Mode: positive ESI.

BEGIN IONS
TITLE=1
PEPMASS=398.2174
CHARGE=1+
57.0706 11 C4H9+
74.0970 100
107.0859 5 C8H11+
125.0596 4 C7H9O2+
173.0963 5 C12H13O+
185.1320 4
215.1066 5 C14H15O2+ (C6H17NO5 lost)
217.1230 5 C14H17O2+ (C6H15NO5 lost)
253.1565 4
255.1741 7 C18H23O+ (C2H9NO6 lost)
261.1110 8
271.1702 6 C18H23O2+ (C2H9NO5 lost)
273.1844 8
299.1638 8
317.1385 4 C18H21O5+ (C2H11NO2 lost)
317.1750 22 C19H25O4+ (CH7NO3 lost)
345.1718 17
363.1852 10
END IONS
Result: Tentative composition C20H32NO7+. Confidence 0.65. tR 5.9 min.

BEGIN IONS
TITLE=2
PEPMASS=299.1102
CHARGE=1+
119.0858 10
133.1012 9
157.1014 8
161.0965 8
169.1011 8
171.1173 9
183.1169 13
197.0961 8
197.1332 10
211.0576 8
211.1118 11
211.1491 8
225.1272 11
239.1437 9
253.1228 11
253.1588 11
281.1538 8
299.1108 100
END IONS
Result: Tentative composition C12H20NaO7+. Another ion of the same compound would help confirm this. tR 6.0 min.

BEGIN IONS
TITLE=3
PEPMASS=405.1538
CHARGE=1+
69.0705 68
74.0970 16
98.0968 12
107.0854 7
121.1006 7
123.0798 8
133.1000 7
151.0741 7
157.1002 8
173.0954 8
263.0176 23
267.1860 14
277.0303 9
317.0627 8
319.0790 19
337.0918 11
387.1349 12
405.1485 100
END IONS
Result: Precursor loses C5H8 to 337.0918. By mass alone: 107.0854 C8H11+, 98.0968 C6H12N+, 74.0970 C4H12N+, 69.0705 C5H9+. No confident formula. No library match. tR 5.9 min.

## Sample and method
Source given for the study: environmental samples
MS platform: Q Exactive HF
Preparation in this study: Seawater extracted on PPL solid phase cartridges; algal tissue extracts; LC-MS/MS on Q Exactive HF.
Run details: water position: Benthos; material: seawater dissolved organic matter; setting: kelp forest site 2; extract: PPL solid phase extraction
Dataset: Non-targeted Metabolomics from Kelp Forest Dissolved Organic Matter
